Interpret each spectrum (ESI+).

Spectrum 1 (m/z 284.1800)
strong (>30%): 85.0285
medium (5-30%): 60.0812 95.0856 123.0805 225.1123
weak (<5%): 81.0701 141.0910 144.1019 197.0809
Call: Low-mass fragments fit 95.0856 C7H11+, 60.0812 C3H10N+. No confident formula. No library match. tR 2.5 min.

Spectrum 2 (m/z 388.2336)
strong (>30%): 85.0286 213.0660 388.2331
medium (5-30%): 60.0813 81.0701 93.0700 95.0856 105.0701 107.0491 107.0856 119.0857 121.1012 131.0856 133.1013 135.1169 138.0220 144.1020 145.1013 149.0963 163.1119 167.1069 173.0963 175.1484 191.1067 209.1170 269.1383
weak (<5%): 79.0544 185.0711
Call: Ion C19H34NO7+, likely [M+H]+ of C19H33NO7; structure open. tR 2.5 min.
Peaks:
  60.0813: C3H10N+
  79.0544: C6H7+
  81.0701: C6H9+
  85.0286: C4H5O2+
  93.0700: C7H9+
  95.0856: C7H11+
  105.0701: C8H9+
  107.0491: C7H7O+
  107.0856: C8H11+
  119.0857: C9H11+
  121.1012: C9H13+
  131.0856: C10H11+
  133.1013: C10H13+
  135.1169: C10H15+
  144.1020: C7H14NO2+
  145.1013: C11H13+
  149.0963: C10H13O+
  163.1119: C11H15O+
  167.1069: C10H15O2+
  173.0963: C12H13O+
  175.1484: C13H19+
  191.1067: C12H15O2+
  209.1170: C12H17O3+
  269.1383: C14H21O5+
  388.2331: C19H34NO7+ precursor

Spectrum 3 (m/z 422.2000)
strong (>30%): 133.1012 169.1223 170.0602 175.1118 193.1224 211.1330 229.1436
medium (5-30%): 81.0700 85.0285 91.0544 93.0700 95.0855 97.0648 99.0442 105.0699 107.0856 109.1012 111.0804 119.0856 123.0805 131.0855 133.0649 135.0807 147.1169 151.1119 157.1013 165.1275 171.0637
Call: Tentative composition C18H32NO10+. tR 2.5 min.
Peaks:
  81.0700: C6H9+
  85.0285: C4H5O2+
  91.0544: C7H7+
  93.0700: C7H9+
  95.0855: C7H11+
  97.0648: C6H9O+
  99.0442: C5H7O2+
  105.0699: C8H9+
  107.0856: C8H11+
  109.1012: C8H13+
  111.0804: C7H11O+
  119.0856: C9H11+
  123.0805: C8H11O+
  131.0855: C10H11+
  133.0649: C9H9O+
  133.1012: C10H13+
  135.0807: C9H11O+
  147.1169: C11H15+
  151.1119: C10H15O+
  157.1013: C12H13+
  165.1275: C11H17O+
  169.1223: C10H17O2+
  170.0602: C11H8NO+
  175.1118: C12H15O+
  193.1224: C12H17O2+
  211.1330: C12H19O3+
  229.1436: C12H21O4+

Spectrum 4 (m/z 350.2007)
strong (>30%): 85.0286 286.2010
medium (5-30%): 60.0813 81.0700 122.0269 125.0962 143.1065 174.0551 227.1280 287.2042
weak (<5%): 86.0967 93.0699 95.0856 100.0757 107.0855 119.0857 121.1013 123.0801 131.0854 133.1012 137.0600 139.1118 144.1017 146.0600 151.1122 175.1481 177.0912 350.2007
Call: Tentative composition C16H32NO5S+. tR 2.4 min.
Peaks:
  60.0813: C3H10N+
  81.0700: C6H9+
  85.0286: C4H5O2+
  95.0856: C7H11+
  121.1013: C9H13+
  122.0269: C3H8NO2S+
  125.0962: C8H13O+
  143.1065: C8H15O2+
  227.1280: C12H19O4+
  286.2010: C15H28NO4+ loss of CH4OS
  350.2007: C16H32NO5S+ precursor

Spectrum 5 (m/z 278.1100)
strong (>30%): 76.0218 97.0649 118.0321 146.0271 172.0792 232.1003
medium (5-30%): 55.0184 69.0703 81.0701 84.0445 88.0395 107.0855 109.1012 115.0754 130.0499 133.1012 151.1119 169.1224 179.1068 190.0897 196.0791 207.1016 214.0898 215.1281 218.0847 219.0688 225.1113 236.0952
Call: Low-mass fragments fit 130.0499 C5H8NO3+, 97.0649 C6H9O+, 88.0395 C3H6NO2+, 84.0445 C4H6NO+, 81.0701 C6H9+, 69.0703 C5H9+, 55.0184 C3H3O+. No confident formula. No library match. tR 2.5 min.

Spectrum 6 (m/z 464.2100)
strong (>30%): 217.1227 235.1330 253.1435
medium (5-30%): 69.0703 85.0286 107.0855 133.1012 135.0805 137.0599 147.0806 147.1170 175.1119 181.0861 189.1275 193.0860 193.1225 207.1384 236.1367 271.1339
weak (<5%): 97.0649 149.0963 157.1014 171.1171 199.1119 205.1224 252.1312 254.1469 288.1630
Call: Ranked ion formulas (unconfirmed): C24H34NO6S+ 0.76. Under C24H34NO6S+: assigned ions: 288.1630 C14H26NO3S+, 271.1339 C17H19O3+, 253.1435 C14H21O4+, 235.1330 C14H19O3+, 217.1227 C14H17O2+, 207.1384 C13H19O2+, 205.1224 C13H17O2+, 193.1225 C12H17O2+, 193.0860 C11H13O3+, 189.1275 C13H17O+, 181.0861 C10H13O3+, 175.1119 C12H15O+, 171.1171 C13H15+, 157.1014 C12H13+, 149.0963 C10H13O+, 147.1170 C11H15+, 147.0806 C10H11O+, 137.0599 C8H9O2+, 135.0805 C9H11O+, 133.1012 C10H13+, 107.0855 C8H11+, 97.0649 C6H9O+, 85.0286 C4H5O2+, 69.0703 C5H9+. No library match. tR 2.5 min.

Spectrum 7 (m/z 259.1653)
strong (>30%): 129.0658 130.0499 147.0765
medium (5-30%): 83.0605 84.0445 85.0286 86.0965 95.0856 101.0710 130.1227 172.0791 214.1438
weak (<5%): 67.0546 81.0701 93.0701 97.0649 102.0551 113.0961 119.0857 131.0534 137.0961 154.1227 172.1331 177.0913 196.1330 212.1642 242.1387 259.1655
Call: [M+H]+ of C12H22N2O4; a weak lead is 4-methylhexanoylglutamine, CCC(C)CCC(=O)NC(CCC(N)=O)C(=O)O or something close to it. Class: Carboxylic acids and derivatives. tR 2.5 min.
Chance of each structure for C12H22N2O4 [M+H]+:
  Gln-C7:0, CCCCCCC(=O)NC(CCC(N)=O)C(=O)O (0.30)
  4-methylhexanoylglutamine, CCC(C)CCC(=O)NC(CCC(N)=O)C(=O)O (0.14)
  CC(C)CCCC(=O)NC(CCC(N)=O)C(=O)O (in silico) (0.04)
  other (0.52)
Peaks:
  83.0605: C4H7N2+
  84.0445: C4H6NO+
  85.0286: C4H5O2+
  86.0965: C5H12N+
  95.0856: C7H11+
  101.0710: C4H9N2O+
  129.0658: C5H9N2O2+
  130.0499: C5H8NO3+
  130.1227: C7H16NO+
  147.0765: C5H11N2O3+
  154.1227: C9H16NO+
  196.1330: C11H18NO2+ loss of CH5NO2
  214.1438: C11H20NO3+ loss of CH3NO
  259.1655: C12H23N2O4+ precursor

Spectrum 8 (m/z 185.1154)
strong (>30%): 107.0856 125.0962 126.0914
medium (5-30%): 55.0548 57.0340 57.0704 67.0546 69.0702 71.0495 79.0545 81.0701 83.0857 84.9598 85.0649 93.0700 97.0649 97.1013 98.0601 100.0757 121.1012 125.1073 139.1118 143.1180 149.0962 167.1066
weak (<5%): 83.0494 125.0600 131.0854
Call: Composition C10H17O3+; not identified further. tR 2.5 min.
Peaks:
  55.0548: C4H7+
  57.0340: C3H5O+
  57.0704: C4H9+
  67.0546: C5H7+
  69.0702: C5H9+
  71.0495: C4H7O+
  79.0545: C6H7+
  81.0701: C6H9+
  83.0494: C5H7O+
  83.0857: C6H11+
  85.0649: C5H9O+
  93.0700: C7H9+ loss of C3H8O3
  97.0649: C6H9O+ loss of C4H8O2
  97.1013: C7H13+ loss of C3H4O3
  107.0856: C8H11+ loss of C2H6O3
  121.1012: C9H13+ loss of CH2O2 + H2O
  125.0600: C7H9O2+ loss of C3H8O
  125.0962: C8H13O+ loss of C2H4O2
  131.0854: C10H11+ loss of 3 H2O
  139.1118: C9H15O+ loss of CH2O2
  149.0962: C10H13O+ loss of 2 H2O
  167.1066: C10H15O2+ loss of H2O

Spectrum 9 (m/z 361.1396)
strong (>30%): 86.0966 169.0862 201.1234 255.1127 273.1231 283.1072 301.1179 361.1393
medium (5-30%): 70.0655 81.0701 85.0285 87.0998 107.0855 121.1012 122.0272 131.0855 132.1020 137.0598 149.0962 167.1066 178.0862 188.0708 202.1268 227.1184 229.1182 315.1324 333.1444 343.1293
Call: Ion C18H21N2O6+, likely [M+H]+ of C18H20N2O6; structure open. This scan alone may not settle the call. tR 2.4 min.
Chance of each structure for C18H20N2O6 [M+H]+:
  CC1=C(CCC(=O)O)C(=Cc2[nH]c(C=O)c(C)c2CCC(=O)O)NC1=O (in silico) (0.07)
  Cc1c(-c2[nH]c(C=O)c(CCC(=O)O)c2C)[nH]c(C=O)c1CCC(=O)O (in silico) (0.03)
  Cc1c(C=O)[nH]c(-c2[nH]c(C=O)c(C)c2CCC(=O)O)c1CCC(=O)O (in silico) (0.03)
  other (0.87)
Peaks:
  70.0655: C4H8N+
  81.0701: C6H9+
  85.0285: C4H5O2+
  86.0966: C5H12N+
  107.0855: C8H11+
  121.1012: C9H13+
  131.0855: C10H11+
  132.1020: C6H14NO2+
  137.0598: C8H9O2+
  149.0962: C10H13O+
  167.1066: C10H15O2+
  169.0862: C9H13O3+
  178.0862: C10H12NO2+
  188.0708: C11H10NO2+
  227.1184: C14H15N2O+
  229.1182: C10H17N2O4+
  255.1127: C15H15N2O2+
  273.1231: C15H17N2O3+ loss of C3H4O3
  283.1072: C16H15N2O3+ loss of C2H6O3
  301.1179: C16H17N2O4+ loss of C2H4O2
  333.1444: C17H21N2O5+ loss of CO
  343.1293: C18H19N2O5+ loss of H2O
  361.1393: C18H21N2O6+ precursor

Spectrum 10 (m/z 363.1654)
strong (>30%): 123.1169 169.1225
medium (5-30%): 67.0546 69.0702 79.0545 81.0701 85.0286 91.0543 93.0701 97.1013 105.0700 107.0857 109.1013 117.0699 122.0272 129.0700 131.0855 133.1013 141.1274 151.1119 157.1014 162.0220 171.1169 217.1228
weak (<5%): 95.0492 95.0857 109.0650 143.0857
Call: Ion C16H27O9+, likely [M+H]+ of C16H26O9; structure open. tR 2.5 min.
Peaks:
  67.0546: C5H7+
  69.0702: C5H9+
  79.0545: C6H7+
  81.0701: C6H9+
  85.0286: C4H5O2+
  91.0543: C7H7+
  93.0701: C7H9+
  95.0492: C6H7O+
  95.0857: C7H11+
  97.1013: C7H13+
  105.0700: C8H9+
  107.0857: C8H11+
  109.0650: C7H9O+
  109.1013: C8H13+
  117.0699: C9H9+
  123.1169: C9H15+
  129.0700: C10H9+
  131.0855: C10H11+
  133.1013: C10H13+
  141.1274: C9H17O+
  143.0857: C11H11+
  151.1119: C10H15O+
  157.1014: C12H13+
  169.1225: C10H17O2+
  171.1169: C13H15+
  217.1228: C14H17O2+

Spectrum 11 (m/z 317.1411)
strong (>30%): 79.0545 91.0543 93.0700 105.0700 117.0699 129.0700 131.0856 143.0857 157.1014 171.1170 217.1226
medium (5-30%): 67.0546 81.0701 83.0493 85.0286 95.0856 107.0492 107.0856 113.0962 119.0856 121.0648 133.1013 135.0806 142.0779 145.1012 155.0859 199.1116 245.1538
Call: Ranked ion formulas (unconfirmed): C15H25O5S+ 0.69; C17H22N2O2P+ 0.16; C18H22ClN2O+ 0.10. Under C15H25O5S+: fragments: 217.1226 C14H17O2+, 199.1116 C14H15O+, 171.1170 C13H15+, 157.1014 C12H13+, 155.0859 C12H11+, 145.1012 C11H13+, 143.0857 C11H11+, 135.0806 C9H11O+, 133.1013 C10H13+, 131.0856 C10H11+, 129.0700 C10H9+, 121.0648 C8H9O+, 119.0856 C9H11+, 117.0699 C9H9+, 113.0962 C7H13O+, 107.0856 C8H11+, 107.0492 C7H7O+, 105.0700 C8H9+, 95.0856 C7H11+, 93.0700 C7H9+, 91.0543 C7H7+, 85.0286 C4H5O2+, 83.0493 C5H7O+, 81.0701 C6H9+, 79.0545 C6H7+, 67.0546 C5H7+. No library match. tR 2.5 min.

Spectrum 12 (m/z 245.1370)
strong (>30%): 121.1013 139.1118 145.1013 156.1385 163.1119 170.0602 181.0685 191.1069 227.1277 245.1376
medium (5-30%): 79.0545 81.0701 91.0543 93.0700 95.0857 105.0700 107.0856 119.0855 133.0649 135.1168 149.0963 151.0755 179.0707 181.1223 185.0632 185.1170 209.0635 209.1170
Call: Losses from the precursor: H2O to 227.1277, 2 H2O to 209.1170, C2H4O2 to 185.1170, CH2O2 + H2O to 181.1223. Low-mass fragments fit 145.1013 C11H13+, 139.1118 C9H15O+, 135.1168 C10H15+, 121.1013 C9H13+, 119.0855 C9H11+, 107.0856 C8H11+, 105.0700 C8H9+, 95.0857 C7H11+, 93.0700 C7H9+, 91.0543 C7H7+, 81.0701 C6H9+, 79.0545 C6H7+. No confident formula. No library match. tR 2.4 min.

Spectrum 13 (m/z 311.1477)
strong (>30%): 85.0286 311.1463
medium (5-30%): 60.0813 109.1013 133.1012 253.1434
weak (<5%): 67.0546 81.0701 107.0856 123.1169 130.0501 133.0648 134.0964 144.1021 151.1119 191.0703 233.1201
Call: Tentative composition C14H24NaO6+. This scan alone may not settle the call. tR 2.5 min.
Peaks:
  81.0701: C6H9+
  85.0286: C4H5O2+
  109.1013: C8H13+
  123.1169: C9H15+
  133.1012: C10H13+
  151.1119: C10H15O+
  253.1434: C14H21O4+ loss of H3NaO2
  311.1463: C14H24NaO6+ precursor

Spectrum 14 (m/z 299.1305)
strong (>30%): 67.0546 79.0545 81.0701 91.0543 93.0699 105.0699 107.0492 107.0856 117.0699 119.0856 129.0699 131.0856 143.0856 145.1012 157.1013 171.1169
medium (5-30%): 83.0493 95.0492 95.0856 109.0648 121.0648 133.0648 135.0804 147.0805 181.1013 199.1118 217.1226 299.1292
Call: Tentative composition C18H19O4+. tR 2.5 min.
Peaks:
  67.0546: C5H7+
  79.0545: C6H7+
  81.0701: C6H9+
  83.0493: C5H7O+
  91.0543: C7H7+
  93.0699: C7H9+
  95.0492: C6H7O+
  95.0856: C7H11+
  105.0699: C8H9+
  107.0492: C7H7O+
  107.0856: C8H11+
  109.0648: C7H9O+
  117.0699: C9H9+
  119.0856: C9H11+
  121.0648: C8H9O+
  129.0699: C10H9+
  131.0856: C10H11+
  133.0648: C9H9O+
  135.0804: C9H11O+
  143.0856: C11H11+
  145.1012: C11H13+
  147.0805: C10H11O+
  157.1013: C12H13+
  171.1169: C13H15+
  181.1013: C14H13+
  199.1118: C14H15O+
  217.1226: C14H17O2+ loss of C4H2O2
  299.1292: C18H19O4+ precursor

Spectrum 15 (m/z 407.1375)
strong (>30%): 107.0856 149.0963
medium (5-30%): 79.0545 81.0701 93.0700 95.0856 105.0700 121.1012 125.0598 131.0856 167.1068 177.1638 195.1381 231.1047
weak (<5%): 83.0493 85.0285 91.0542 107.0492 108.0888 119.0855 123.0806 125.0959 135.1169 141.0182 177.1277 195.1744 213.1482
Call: Losses from the precursor: C6H8O6 to 231.1047. Ranked ion formulas (unconfirmed): C17H27O9S+ 0.87. The first would be C17H26O9S as [M+H]+. Under C17H27O9S+: assigned ions: 231.1047 C11H19O3S+, 195.1381 C12H19O2+, 177.1638 C13H21+, 167.1068 C10H15O2+, 149.0963 C10H13O+, 135.1169 C10H15+, 131.0856 C10H11+, 125.0598 C7H9O2+, 121.1012 C9H13+, 107.0856 C8H11+, 105.0700 C8H9+, 95.0856 C7H11+, 93.0700 C7H9+, 85.0285 C4H5O2+, 81.0701 C6H9+, 79.0545 C6H7+. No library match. tR 2.5 min.

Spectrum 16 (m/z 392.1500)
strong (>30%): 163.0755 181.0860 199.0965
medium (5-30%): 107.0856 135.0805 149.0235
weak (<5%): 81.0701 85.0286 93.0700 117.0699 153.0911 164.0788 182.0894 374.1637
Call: Ranked ion formulas (unconfirmed): C23H22NO5+ 0.54. Under C23H22NO5+: assigned ions: 199.0965 C10H15O4+, 181.0860 C10H13O3+, 163.0755 C10H11O2+, 153.0911 C9H13O2+, 149.0235 C8H5O3+, 135.0805 C9H11O+, 107.0856 C8H11+, 85.0286 C4H5O2+. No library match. tR 2.4 min.

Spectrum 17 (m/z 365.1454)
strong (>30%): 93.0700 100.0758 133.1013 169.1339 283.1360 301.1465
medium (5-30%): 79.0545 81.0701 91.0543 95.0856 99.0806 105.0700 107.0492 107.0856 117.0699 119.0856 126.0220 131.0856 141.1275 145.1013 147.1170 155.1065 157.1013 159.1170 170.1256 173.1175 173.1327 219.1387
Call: Low-mass fragments fit 173.1175 C9H17O3+, 169.1339 C9H17N2O+, 159.1170 C12H15+, 157.1013 C12H13+, 147.1170 C11H15+, 145.1013 C11H13+, 133.1013 C10H13+, 131.0856 C10H11+, 119.0856 C9H11+, 117.0699 C9H9+, 107.0856 C8H11+, 105.0700 C8H9+, 100.0758 C5H10NO+, 99.0806 C6H11O+, 95.0856 C7H11+, 93.0700 C7H9+, 91.0543 C7H7+, 81.0701 C6H9+, 79.0545 C6H7+. No confident formula. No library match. tR 2.4 min.

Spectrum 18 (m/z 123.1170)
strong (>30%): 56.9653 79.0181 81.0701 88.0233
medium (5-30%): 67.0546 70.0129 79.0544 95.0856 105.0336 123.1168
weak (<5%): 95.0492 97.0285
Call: Tentative composition C9H15+. Much of the strong signal is not assigned to this ion. tR 2.5 min.

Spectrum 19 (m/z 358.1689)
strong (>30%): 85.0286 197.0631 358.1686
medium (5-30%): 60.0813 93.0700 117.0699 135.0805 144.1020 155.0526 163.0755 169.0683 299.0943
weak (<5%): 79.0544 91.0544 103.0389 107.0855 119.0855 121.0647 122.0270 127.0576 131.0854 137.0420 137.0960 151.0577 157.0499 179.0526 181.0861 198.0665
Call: Ranked ion formulas (unconfirmed): C17H28NO5S+ 0.70. Under C17H28NO5S+: assigned ions: 299.0943 C14H19O5S+, 197.0631 C10H13O2S+, 181.0861 C10H13O3+, 179.0526 C10H11OS+, 169.0683 C9H13OS+, 163.0755 C10H11O2+, 157.0499 C7H9O4+, 155.0526 C8H11OS+, 151.0577 C9H11S+, 144.1020 C7H14NO2+, 137.0960 C9H13O+, 135.0805 C9H11O+, 127.0576 C7H11S+, 121.0647 C8H9O+, 119.0855 C9H11+, 117.0699 C9H9+, 107.0855 C8H11+, 103.0389 C4H7O3+, 93.0700 C7H9+, 85.0286 C4H5O2+, 60.0813 C3H10N+. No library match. tR 2.5 min.

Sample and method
Source: Homo sapiens
Instrument: Q Exactive
Extract: methanol
Material: urine
Method: C18 positive ESI, Q Exactive
Clinical group: healthy
Data set: Amerindians UrbanizationGradient
Repository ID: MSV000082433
